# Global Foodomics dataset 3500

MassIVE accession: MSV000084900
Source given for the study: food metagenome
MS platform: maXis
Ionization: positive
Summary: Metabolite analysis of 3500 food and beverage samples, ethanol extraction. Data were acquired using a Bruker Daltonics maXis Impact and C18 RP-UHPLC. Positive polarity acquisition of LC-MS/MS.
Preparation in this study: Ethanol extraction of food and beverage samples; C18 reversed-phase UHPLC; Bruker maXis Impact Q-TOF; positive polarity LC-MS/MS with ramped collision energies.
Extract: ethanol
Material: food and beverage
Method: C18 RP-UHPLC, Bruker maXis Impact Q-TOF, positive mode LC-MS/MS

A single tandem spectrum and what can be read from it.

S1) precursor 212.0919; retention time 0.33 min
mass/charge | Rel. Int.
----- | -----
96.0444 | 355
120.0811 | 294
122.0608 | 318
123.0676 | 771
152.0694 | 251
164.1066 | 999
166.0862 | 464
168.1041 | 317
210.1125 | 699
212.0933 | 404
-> C10H14NO4+; most likely C10H13NO4 as [M+H]+. No structure assigned.
Peak formulas, by exact mass: 96.0444 C5H6NO+ | 120.0811 C8H10N+ (loss of C2H4O4) | 122.0608 C7H8NO+ (loss of C3H6O3) | 123.0676 C7H9NO+• | 166.0862 C9H12NO2+ (loss of CH2O2) | 212.0933 precursor
